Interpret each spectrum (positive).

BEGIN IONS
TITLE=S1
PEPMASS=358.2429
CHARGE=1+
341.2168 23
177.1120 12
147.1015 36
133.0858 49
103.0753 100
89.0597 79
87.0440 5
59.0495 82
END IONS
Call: Likely COCCOCCOCCOCCOCCOCCOCCO (C15H32O8, [M+NH4]+). Likely class: Organooxygen compounds. It comes off at 2.6 min.
Ranked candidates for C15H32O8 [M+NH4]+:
COCCOCCOCCOCCOCCOCCOCCO (0.75)
none of these (0.25)
Peak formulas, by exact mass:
59.0495 C3H7O+
87.0440 C4H7O2+
89.0597 C4H9O2+
103.0753 C5H11O2+
147.1015 C7H15O3+
177.1120 C8H17O4+ (loss of C7H19NO4)
341.2168 C15H33O8+ (loss of NH3)

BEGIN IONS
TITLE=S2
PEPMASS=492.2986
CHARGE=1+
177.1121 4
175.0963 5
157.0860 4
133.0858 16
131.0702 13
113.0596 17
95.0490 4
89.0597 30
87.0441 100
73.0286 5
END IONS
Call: Tentatively OCCOCCOCCOCCOCCOOCCOCCOCCOCCOCCO or a related isomer (C20H42O12, [M+NH4]+). Likely class: Organooxygen compounds. It comes off at 2.6 min.
Ranked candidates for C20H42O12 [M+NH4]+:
OCCOCCOCCOCCOCCOOCCOCCOCCOCCOCCO (0.20)
none of these (0.80)
Peak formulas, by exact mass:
73.0286 C3H5O2+
87.0441 C4H7O2+
89.0597 C4H9O2+
95.0490 C6H7O+
113.0596 C6H9O2+
131.0702 C6H11O3+
175.0963 C8H15O4+

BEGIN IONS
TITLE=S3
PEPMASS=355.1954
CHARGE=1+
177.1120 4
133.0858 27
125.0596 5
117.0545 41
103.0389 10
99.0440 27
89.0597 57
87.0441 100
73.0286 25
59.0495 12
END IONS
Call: Ion C15H31O9+, likely [M+H]+ of C15H30O9; structure open. It comes off at 2.6 min.
Ranked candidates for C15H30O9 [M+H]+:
O=C(O)CCOCCOCCOCCOCCOCCOCCO (0.23)
COC(=O)COCCOCCOCCOCCOCCOCCO (0.06)
none of these (0.71)
Peak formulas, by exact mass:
59.0495 C3H7O+
73.0286 C3H5O2+
87.0441 C4H7O2+
89.0597 C4H9O2+
99.0440 C5H7O2+
103.0389 C4H7O3+
117.0545 C5H9O3+
125.0596 C7H9O2+
177.1120 C8H17O4+ (loss of C7H14O5)

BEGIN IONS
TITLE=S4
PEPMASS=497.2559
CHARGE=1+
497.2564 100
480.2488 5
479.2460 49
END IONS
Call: Tentatively OCCOCCOCCOCCOCCOOCCOCCOCCOCCOCCO or a related isomer (C20H42O12, [M+Na]+). Likely class: Organooxygen compounds. This ion alone may not settle the call. It comes off at 2.6 min.
Peak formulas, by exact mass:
479.2460 C20H40NaO11+ (loss of H2O)
497.2564 C20H42NaO12+ precursor

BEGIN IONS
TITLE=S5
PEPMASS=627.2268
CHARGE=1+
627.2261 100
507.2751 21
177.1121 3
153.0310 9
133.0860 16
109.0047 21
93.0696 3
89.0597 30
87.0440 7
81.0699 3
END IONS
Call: Small ions: 93.0696 C7H9+, 89.0597 C4H9O2+, 87.0440 C4H7O2+, 81.0699 C6H9+. Formula: undetermined. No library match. It comes off at 2.6 min.

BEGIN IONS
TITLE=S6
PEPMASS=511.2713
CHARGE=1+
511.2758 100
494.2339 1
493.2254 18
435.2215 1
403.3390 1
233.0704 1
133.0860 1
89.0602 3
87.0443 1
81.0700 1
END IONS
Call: Composition C21H44NaO12+; not identified further. This ion alone may not settle the call. It comes off at 2.6 min.

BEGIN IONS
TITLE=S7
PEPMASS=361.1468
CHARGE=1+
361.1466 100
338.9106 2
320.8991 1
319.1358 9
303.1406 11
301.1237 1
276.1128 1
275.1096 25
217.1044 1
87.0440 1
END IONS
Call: Tentatively CC(=O)OCCOCCOCCOCCOCCOCC(=O)O (C14H26O9, [M+Na]+). It comes off at 2.6 min.
Ranked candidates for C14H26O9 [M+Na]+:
CC(=O)OCCOCCOCCOCCOCCOCC(=O)O (0.52)
none of these (0.48)
Peak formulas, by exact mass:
87.0440 C4H7O2+
275.1096 C10H20NaO7+ (loss of C4H6O2)
301.1237 C12H22NaO7+ (loss of C2H4O2)
303.1406 C12H24NaO7+ (loss of C2H2O2)
319.1358 C12H24NaO8+ (loss of C2H2O)
361.1466 C14H26NaO9+ precursor

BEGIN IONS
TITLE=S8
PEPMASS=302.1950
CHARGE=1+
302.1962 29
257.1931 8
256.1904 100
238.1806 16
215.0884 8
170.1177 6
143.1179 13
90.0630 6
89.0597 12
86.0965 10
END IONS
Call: Ion formula probably C15H28NO5+. This scan alone may not settle the call. It comes off at 2.7 min.
Peak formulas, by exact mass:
86.0965 C5H12N+
89.0597 C4H9O2+
170.1177 C9H16NO2+ (loss of C6H12O3)
238.1806 C14H24NO2+ (loss of CH2O2 + H2O)
256.1904 C14H26NO3+ (loss of CH2O2)
302.1962 C15H28NO5+ precursor

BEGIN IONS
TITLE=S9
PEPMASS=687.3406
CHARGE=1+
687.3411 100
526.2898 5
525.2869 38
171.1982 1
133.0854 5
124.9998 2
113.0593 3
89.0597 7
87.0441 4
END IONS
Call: Ion C28H56NaO17+, likely [M+Na]+ of C28H56O17; structure open. It comes off at 2.7 min.
Ranked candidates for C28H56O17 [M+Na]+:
OCCOCCOCCOCCOCCOCCOCCOCCOCCOCCOCCOC1OC(CO)C(O)C(O)C1O (in silico) (0.18)
none of these (0.82)
Peak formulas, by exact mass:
87.0441 C4H7O2+
89.0597 C4H9O2+
113.0593 C6H9O2+
525.2869 C22H46NaO12+ (loss of C6H10O5)
687.3411 C28H56NaO17+ precursor

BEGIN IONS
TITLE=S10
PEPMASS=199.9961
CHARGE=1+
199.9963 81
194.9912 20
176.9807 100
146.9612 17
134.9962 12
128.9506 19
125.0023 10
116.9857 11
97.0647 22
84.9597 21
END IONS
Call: Likely inorganic or metal-containing ion. It comes off at 2.7 min.

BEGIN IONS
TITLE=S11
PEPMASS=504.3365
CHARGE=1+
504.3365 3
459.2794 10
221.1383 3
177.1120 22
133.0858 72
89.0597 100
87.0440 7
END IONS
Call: Tentatively CCOCCOCCOCCOCCOCCOCCOCCOCCOCCOCCO (C22H46O11, [M+NH4]+). Likely class: Organooxygen compounds. It comes off at 2.7 min.
Ranked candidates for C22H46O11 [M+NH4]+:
CCOCCOCCOCCOCCOCCOCCOCCOCCOCCOCCO (0.64)
OCCOCCOCCOCCOCCCCOCCOCCOCCOCCOCCO (0.03)
none of these (0.33)
Peak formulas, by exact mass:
87.0440 C4H7O2+
89.0597 C4H9O2+
177.1120 C8H17O4+
459.2794 C20H43O11+ (loss of C2H7N)
504.3365 C22H50NO11+ precursor

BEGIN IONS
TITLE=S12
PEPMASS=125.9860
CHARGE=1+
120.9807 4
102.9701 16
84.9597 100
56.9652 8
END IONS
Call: Likely calcium adduct ion: CaC3H4NO2+. It comes off at 2.7 min.

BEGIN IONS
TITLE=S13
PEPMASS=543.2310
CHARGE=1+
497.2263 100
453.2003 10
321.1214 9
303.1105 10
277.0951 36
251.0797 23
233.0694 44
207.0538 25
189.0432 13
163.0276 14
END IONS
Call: Ion formula probably C26H36N2NaO9+. This ion alone may not settle the call. It comes off at 2.7 min.
Peak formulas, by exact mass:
189.0432 C11H6N2Na+
207.0538 C11H8N2NaO+
251.0797 C13H12N2NaO2+
277.0951 C15H14N2NaO2+
303.1105 C17H16N2NaO2+
321.1214 C17H18N2NaO3+
497.2263 C25H34N2NaO7+ (loss of CH2O2)

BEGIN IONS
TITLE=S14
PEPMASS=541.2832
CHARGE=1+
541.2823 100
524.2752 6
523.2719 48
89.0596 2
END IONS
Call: Ion formula probably C22H46NaO13+. This scan alone may not settle the call. It comes off at 2.7 min.
Ranked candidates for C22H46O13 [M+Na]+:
OCCOCCOCCOCCOCCOCCOCCOCCOCCOCCOCC(O)O (in silico) (0.07)
OCCOCCOCCOCCOCCOCCOCCOCCOCCOCCOCCOO (in silico) (0.05)
none of these (0.88)
Peak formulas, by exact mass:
89.0596 C4H9O2+
523.2719 C22H44NaO12+ (loss of H2O)
541.2823 C22H46NaO13+ precursor

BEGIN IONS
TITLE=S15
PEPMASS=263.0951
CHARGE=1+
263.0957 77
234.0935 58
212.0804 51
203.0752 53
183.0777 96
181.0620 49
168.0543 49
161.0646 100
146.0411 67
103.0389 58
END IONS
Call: Precursor loses C2H4O2 to 203.0752. Small ions: 103.0389 C4H7O3+. Formula: undetermined. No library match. It comes off at 2.8 min.

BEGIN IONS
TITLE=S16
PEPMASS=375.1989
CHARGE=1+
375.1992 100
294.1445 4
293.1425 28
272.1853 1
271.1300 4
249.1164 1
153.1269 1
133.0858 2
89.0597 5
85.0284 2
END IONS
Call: Composition C16H32NaO8+; not identified further. This ion alone may not settle the call. It comes off at 2.8 min.

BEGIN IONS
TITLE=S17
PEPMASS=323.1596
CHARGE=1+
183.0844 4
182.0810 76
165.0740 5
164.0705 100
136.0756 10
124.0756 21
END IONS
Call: Ion formula probably C16H23N2O5+. It comes off at 2.8 min.
Peak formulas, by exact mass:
124.0756 C7H10NO+ (loss of C9H13NO4)
136.0756 C8H10NO+ (loss of C8H13NO4)
164.0705 C9H10NO2+ (loss of C7H13NO3)
182.0810 C9H12NO3+ (loss of C7H11NO2)

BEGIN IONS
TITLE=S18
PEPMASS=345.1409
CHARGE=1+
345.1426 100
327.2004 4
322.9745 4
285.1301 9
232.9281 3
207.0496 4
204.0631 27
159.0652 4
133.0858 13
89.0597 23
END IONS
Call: Ion formula probably C16H22N2NaO5+. It comes off at 2.8 min.
Peak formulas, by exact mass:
89.0597 C4H9O2+
159.0652 C7H11O4+ (loss of C9H11N2NaO)
204.0631 C9H11NNaO3+ (loss of C7H11NO2)
207.0496 C8H10NNaO4+•
345.1426 C16H22N2NaO5+ precursor

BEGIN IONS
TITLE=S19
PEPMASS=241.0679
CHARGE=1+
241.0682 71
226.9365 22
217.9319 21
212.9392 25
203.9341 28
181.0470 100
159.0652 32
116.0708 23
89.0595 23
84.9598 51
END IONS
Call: Precursor loses C2H4O2 to 181.0470. Small ions: 89.0595 C4H9O2+. Formula: undetermined. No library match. It comes off at 2.8 min.

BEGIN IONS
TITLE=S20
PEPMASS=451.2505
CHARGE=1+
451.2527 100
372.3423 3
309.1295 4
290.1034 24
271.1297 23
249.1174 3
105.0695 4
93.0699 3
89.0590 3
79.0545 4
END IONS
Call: Ion formula probably C20H36N4NaO6+. This ion alone may not settle the call. It comes off at 2.8 min.
Peak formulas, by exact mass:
79.0545 C6H7+
89.0590 C4H9O2+
93.0699 C7H9+
105.0695 C8H9+
249.1174 C6H18N4NaO5+
451.2527 C20H36N4NaO6+ precursor

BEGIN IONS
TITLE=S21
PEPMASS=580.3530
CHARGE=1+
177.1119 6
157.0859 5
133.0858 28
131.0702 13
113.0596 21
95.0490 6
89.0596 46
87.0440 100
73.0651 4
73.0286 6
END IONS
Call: Ion formula probably C24H54NO14+. Likely class: Organooxygen compounds. It comes off at 2.8 min.
Ranked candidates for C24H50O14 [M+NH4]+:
OCCOCCOCCOCCOCCOCCOCCOCCOCCOCCOCCOCCOO (0.20)
OCCOCCOCCOCCOCCOCCOOCCOCCOCCOCCOCCOCCO (0.04)
none of these (0.76)
Peak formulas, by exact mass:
73.0286 C3H5O2+
87.0440 C4H7O2+
89.0596 C4H9O2+
95.0490 C6H7O+
113.0596 C6H9O2+
131.0702 C6H11O3+
157.0859 C8H13O3+
177.1119 C8H17O4+

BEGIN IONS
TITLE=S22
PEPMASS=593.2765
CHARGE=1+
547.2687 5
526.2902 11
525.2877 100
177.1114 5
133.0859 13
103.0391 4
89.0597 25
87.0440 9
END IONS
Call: Ranked ion formulas (unconfirmed): C31H45O9S+ 0.56. Top candidate: [M+H]+ of C31H44O9S. Under C31H45O9S+: peaks explained: 547.2687 C30H43O7S+, 103.0391 C4H7O3+, 87.0440 C4H7O2+. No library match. It comes off at 2.9 min.

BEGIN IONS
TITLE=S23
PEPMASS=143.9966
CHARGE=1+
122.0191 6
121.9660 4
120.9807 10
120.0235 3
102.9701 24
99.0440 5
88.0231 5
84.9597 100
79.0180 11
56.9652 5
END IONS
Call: Likely inorganic or metal-containing ion. It comes off at 2.9 min.

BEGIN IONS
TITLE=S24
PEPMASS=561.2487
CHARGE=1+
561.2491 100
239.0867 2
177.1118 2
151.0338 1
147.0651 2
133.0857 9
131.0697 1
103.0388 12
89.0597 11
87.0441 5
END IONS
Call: Small ions: 103.0388 C4H7O3+, 89.0597 C4H9O2+, 87.0441 C4H7O2+. Ranked ion formulas (unconfirmed): C21H41N2O15+ 0.43. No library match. It comes off at 2.9 min.

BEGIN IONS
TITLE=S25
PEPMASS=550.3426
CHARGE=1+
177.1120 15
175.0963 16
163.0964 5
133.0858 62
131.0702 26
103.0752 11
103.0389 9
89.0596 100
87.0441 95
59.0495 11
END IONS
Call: Ion C23H52NO13+, likely [M+NH4]+ of C23H48O13; structure open. It comes off at 2.9 min.
Peak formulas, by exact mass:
59.0495 C3H7O+
87.0441 C4H7O2+
89.0596 C4H9O2+
103.0389 C4H7O3+
103.0752 C5H11O2+
131.0702 C6H11O3+
163.0964 C7H15O4+
175.0963 C8H15O4+
177.1120 C8H17O4+

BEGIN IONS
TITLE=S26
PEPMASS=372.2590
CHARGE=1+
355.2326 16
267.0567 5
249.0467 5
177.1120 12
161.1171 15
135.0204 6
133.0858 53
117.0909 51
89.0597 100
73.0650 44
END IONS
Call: Likely CCOCCOCCOCCOCCOCCOCCOCCO (C16H34O8, [M+NH4]+). Likely class: Organooxygen compounds. It comes off at 2.9 min.
Ranked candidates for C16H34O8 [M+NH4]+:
CCOCCOCCOCCOCCOCCOCCOCCO (0.73)
none of these (0.27)
Peak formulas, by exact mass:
73.0650 C4H9O+
89.0597 C4H9O2+
117.0909 C6H13O2+
161.1171 C8H17O3+
177.1120 C8H17O4+ (loss of C8H21NO4)
355.2326 C16H35O8+ (loss of NH3)

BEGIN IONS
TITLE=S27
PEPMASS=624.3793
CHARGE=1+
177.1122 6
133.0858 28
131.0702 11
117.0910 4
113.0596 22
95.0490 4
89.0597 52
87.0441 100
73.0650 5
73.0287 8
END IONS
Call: Small ions: 89.0597 C4H9O2+, 87.0441 C4H7O2+, 73.0287 C3H5O2+. Formula: undetermined. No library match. It comes off at 2.9 min.

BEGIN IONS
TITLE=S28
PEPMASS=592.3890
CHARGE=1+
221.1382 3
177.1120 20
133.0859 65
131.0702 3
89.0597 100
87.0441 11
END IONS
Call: Ion C26H58NO13+, likely [M+NH4]+ of C26H54O13; structure open. Likely class: Organooxygen compounds. It comes off at 2.9 min.
Ranked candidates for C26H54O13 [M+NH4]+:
CCOCCOCCOCCOCCOCCOCCOCCOCCOCCOCCOCCOCCO (0.43)
OCCOCCOCCOCCOCCOCCCCOCCOCCOCCOCCOCCOCCO (0.05)
none of these (0.52)
Peak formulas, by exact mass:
87.0441 C4H7O2+
89.0597 C4H9O2+
177.1120 C8H17O4+

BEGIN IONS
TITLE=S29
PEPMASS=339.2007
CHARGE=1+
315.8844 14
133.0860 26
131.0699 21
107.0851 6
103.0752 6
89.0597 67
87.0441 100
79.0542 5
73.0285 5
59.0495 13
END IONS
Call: Ion C15H31O8+, likely [M+H]+ of C15H30O8; structure open. It comes off at 2.9 min.
Ranked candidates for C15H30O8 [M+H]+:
COCCOCCOCCOCCOCCOCCC(=O)OC (0.32)
none of these (0.68)
Peak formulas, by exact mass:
59.0495 C3H7O+
73.0285 C3H5O2+
79.0542 C6H7+
87.0441 C4H7O2+
89.0597 C4H9O2+
103.0752 C5H11O2+
107.0851 C8H11+
131.0699 C6H11O3+

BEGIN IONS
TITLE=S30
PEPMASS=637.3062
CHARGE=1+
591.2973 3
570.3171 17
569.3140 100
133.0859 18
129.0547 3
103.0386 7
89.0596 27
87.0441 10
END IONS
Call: Small ions: 103.0386 C4H7O3+, 89.0596 C4H9O2+, 87.0441 C4H7O2+. Ranked ion formulas (unconfirmed): C33H49O10S+ 0.15. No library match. It comes off at 2.9 min.

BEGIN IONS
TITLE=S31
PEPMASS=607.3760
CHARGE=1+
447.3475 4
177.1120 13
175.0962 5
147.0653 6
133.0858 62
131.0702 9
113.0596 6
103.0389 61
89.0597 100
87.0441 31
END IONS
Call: Small ions: 103.0389 C4H7O3+, 89.0597 C4H9O2+, 87.0441 C4H7O2+. Formula: undetermined. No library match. It comes off at 3.0 min.

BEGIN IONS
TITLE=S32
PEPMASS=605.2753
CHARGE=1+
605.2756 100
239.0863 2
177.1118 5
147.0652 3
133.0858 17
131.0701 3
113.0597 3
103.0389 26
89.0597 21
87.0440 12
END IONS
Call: Small ions: 103.0389 C4H7O3+, 89.0597 C4H9O2+, 87.0440 C4H7O2+. Ranked ion formulas (unconfirmed): C23H45N2O16+ 0.38. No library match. It comes off at 3.0 min.

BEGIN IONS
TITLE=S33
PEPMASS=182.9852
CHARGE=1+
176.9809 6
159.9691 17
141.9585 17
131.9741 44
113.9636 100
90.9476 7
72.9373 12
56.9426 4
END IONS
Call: Likely inorganic or metal-containing ion. It comes off at 3.0 min.

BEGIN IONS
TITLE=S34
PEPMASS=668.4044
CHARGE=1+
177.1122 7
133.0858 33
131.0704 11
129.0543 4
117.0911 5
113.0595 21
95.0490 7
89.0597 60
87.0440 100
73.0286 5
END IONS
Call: Ion formula probably C28H62NO16+. This ion alone may not settle the call. It comes off at 3.0 min.
Peak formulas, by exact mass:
73.0286 C3H5O2+
87.0440 C4H7O2+
89.0597 C4H9O2+
95.0490 C6H7O+
113.0595 C6H9O2+
117.0911 C6H13O2+
129.0543 C6H9O3+
131.0704 C6H11O3+
177.1122 C8H17O4+

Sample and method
Organism or sample type: Homo sapiens
MS platform: Q Exactive
Study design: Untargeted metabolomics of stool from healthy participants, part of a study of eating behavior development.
Sample metadata: clinical group: healthy; material: stool; extract: ethanol-water (9:1); method: C18 RP-UHPLC, Q Exactive, positive mode
Title: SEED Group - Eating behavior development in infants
